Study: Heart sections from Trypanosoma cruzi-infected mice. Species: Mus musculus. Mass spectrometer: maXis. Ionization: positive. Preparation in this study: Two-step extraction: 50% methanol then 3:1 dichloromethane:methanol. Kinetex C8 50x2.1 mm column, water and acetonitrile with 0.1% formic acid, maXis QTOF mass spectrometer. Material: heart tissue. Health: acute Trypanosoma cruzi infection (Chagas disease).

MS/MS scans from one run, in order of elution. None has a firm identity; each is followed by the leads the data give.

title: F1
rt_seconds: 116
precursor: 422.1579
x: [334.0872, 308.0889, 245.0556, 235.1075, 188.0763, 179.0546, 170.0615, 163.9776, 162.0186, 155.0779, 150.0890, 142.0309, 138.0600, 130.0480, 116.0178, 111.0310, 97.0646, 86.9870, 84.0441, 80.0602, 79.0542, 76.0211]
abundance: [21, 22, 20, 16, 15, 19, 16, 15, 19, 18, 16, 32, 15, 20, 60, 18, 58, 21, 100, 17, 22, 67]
ann: [null, "C10H18N3O6S+", null, "C12H15N2O3+", null, "C6H11O6+", null, null, null, null, null, "C6H8NOS+", null, null, null, "C5H5NO2+•", "C6H9O+", null, "C4H6NO+", null, "C6H7+", "C2H6NS+"]
Assignment: Ion C16H28N3O8S+, likely [M+H]+ of C16H27N3O8S; structure open. A better scan would help confirm this. Estimated probability 0.71.

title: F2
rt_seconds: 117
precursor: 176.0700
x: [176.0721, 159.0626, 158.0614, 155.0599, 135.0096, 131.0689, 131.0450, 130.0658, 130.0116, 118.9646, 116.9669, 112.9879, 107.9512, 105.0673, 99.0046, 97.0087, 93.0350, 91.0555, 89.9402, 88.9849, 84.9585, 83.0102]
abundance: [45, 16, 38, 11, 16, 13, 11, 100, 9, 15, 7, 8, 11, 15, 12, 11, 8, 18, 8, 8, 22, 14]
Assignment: Ion C10H10NO2+, likely [M+H]+ of C10H9NO2; structure open.

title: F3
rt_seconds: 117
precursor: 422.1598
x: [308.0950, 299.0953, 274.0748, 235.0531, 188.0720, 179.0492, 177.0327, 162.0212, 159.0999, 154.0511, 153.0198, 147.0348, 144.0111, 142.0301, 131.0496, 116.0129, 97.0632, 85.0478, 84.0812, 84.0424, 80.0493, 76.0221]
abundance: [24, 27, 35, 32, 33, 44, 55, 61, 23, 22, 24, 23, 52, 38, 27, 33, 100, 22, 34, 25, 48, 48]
ann: ["C15H18NO4S+", "C14H19O5S+", "C11H16NO5S+", null, null, "C13H7O+", null, "C5H8NO3S+", null, null, null, null, "C5H6NO2S+", null, "C9H7O+", null, null, null, "C5H10N+", null, "C5H6N+", "C2H6NS+"]
Assignment: Ion C16H28N3O8S+, likely [M+H]+ of C16H27N3O8S; structure open. A better scan would help confirm this. Estimated probability 0.71.

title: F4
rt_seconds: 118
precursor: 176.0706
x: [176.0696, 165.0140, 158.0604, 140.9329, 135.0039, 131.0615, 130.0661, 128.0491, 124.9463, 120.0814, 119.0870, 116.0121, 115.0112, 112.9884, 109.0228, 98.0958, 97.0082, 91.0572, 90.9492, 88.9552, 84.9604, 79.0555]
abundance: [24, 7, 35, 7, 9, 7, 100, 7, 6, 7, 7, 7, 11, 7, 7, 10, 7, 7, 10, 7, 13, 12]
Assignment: Ion C10H10NO2+, likely [M+H]+ of C10H9NO2; structure open.

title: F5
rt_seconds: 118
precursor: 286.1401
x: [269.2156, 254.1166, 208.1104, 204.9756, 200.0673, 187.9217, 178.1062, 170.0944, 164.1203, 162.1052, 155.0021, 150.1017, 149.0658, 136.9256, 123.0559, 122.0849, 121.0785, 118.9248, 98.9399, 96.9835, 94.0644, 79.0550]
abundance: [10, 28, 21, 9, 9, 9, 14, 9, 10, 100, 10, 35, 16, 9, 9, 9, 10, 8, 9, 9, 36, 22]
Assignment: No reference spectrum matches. No formula scored well. By mass alone: 150.1017 C8H12N3+, 94.0644 C6H8N+.

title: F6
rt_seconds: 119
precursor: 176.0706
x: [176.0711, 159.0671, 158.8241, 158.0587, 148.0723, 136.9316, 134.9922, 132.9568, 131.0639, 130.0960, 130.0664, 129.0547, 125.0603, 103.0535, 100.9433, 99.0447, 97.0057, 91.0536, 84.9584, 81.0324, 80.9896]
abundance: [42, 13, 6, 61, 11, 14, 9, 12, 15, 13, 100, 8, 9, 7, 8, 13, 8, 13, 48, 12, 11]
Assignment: Ion C10H10NO2+, likely [M+H]+ of C10H9NO2; structure open.

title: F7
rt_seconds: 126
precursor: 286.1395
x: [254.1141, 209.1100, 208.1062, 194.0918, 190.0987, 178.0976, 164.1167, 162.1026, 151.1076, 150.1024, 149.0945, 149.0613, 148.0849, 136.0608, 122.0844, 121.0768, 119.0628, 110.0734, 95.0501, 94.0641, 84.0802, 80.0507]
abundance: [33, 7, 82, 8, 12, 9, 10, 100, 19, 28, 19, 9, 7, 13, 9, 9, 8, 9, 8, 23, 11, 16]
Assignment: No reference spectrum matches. No formula scored well. Losses from the precursor: CH4O to 254.1141. By mass alone: 94.0641 C6H8N+, 84.0802 C5H10N+.

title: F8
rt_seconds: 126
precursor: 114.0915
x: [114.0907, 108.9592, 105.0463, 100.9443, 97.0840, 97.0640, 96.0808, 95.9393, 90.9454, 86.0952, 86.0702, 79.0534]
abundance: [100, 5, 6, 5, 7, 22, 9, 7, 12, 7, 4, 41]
ann: ["precursor", null, null, null, null, "C6H9O+ loss of NH3", "C6H10N+ loss of H2O", null, null, null, null, "C6H7+ loss of H2O + NH3"]
Assignment: Ion C6H12NO+, likely [M+H]+ of C6H11NO; structure open. A better scan would help confirm this. Estimated probability 0.89.
Possible structures for C6H11NO [M+H]+ (probability): 0.27 Caprolactam, OC1=NCCCCC1 | 0.04 Cyclohexanone oxime, ON=C1CCCCC1 | 0.69 other

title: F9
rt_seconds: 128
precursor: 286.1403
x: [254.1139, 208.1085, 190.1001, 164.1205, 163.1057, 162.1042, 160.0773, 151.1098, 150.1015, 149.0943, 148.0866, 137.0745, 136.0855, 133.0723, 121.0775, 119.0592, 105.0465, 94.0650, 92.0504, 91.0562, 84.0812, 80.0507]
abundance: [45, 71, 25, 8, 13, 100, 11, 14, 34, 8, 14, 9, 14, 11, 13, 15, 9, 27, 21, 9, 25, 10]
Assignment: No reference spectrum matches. Ranked ion formulas (unconfirmed): C10H25NO6P+ (score 0.56, explains 49%); C12H20N3O5+ (score 0.12, explains 61%). If right, neutral C10H24NO6P, [M+H]+. If C10H25NO6P+: main product ions: 254.1139 C9H21NO5P+, 208.1085 C8H19NO3P+, 94.0650 C6H8N+, 84.0812 C5H10N+. Losses from the precursor: CH4O to 254.1139.

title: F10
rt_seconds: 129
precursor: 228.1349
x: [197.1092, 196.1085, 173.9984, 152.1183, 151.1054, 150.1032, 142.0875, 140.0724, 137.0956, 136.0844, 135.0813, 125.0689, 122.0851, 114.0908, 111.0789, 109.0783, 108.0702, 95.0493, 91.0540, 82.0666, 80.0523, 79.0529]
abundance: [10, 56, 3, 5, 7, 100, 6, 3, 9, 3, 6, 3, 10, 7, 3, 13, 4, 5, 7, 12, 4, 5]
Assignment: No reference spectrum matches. Ranked ion formulas (unconfirmed): C8H23NO4P+ (score 0.15, explains 62%). Losses from the precursor: CH4O to 196.1085. By mass alone: 91.0540 C7H7+.

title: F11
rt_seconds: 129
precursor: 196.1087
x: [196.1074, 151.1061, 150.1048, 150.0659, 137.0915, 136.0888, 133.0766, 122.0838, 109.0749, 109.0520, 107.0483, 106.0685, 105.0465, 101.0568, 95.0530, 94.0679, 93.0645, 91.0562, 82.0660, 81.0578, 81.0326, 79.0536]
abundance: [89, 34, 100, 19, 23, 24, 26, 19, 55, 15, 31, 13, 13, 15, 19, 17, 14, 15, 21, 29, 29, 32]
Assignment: Ion formula C9H14N3O2+; adduct and structure open. A better scan would help confirm this.

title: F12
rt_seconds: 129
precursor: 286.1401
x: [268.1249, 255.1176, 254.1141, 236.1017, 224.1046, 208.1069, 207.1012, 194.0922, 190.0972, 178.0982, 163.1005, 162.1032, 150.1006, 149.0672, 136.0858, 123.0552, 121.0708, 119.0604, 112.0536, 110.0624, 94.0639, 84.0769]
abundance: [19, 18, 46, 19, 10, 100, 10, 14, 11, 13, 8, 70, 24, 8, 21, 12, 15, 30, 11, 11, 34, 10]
ann: [null, null, "C11H16N3O4+ loss of CH4O", "C11H14N3O3+ loss of CH6O2", null, "C10H14N3O2+ loss of C2H6O3", null, "C9H12N3O2+ loss of C3H8O3", "C10H12N3O+ loss of C2H8O4", "C11H14O2+•", null, null, null, null, "C7H10N3+", "C6H7N2O+", null, "C7H7N2+", null, null, "C6H8N+", null]
Assignment: Tentatively HC Blue 2, O=[N+]([O-])c1cc(N(CCO)CCO)ccc1NCCO or a related isomer (C12H19N3O5, [M+H]+). Estimated probability 0.56.
Possible structures for C12H19N3O5 [M+H]+ (probability): 0.45 HC Blue 2, O=[N+]([O-])c1cc(N(CCO)CCO)ccc1NCCO | 0.55 other

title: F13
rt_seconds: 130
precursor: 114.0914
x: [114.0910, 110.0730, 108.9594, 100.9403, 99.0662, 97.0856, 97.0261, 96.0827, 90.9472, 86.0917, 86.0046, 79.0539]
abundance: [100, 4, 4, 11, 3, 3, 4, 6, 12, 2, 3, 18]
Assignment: Ion formula C6H12NO+; adduct and structure open.

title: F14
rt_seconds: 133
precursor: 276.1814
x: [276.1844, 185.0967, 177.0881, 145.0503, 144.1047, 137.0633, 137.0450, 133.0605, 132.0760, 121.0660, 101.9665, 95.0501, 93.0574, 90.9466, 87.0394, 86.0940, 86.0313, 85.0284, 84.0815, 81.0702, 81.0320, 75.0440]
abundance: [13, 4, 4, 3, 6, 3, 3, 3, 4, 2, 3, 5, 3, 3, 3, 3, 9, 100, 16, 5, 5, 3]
ann: [null, null, null, null, null, null, null, null, null, null, null, null, null, null, null, null, null, "C4H5O2+", "C5H10N+", "C6H9+", null, null]
Assignment: Best ion formula, uncertain: C13H26NO5+. Estimated probability 0.50.

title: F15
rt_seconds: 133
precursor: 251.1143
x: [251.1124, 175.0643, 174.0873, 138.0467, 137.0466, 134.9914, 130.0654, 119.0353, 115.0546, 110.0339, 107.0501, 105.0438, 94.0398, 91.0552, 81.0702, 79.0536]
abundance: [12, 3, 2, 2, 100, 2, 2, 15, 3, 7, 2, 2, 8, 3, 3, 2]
ann: ["precursor", null, null, null, "C7H7NO2+•", null, null, "C5H3N4+", null, "C4H4N3O+", null, null, "C4H4N3+", null, null, null]
Assignment: Best ion formula, uncertain: C11H15N4O3+. Estimated probability 0.73.
Possible structures for C11H14N4O3 [M+H]+ (probability): 0.09 Aristeromycin M, CC1CC(n2cnc3c(=O)[nH]cnc32)C(O)C1O | 0.07 O=c1[nH]cnc2c1ncn2CC1CCC(CO)O1 | 0.84 other
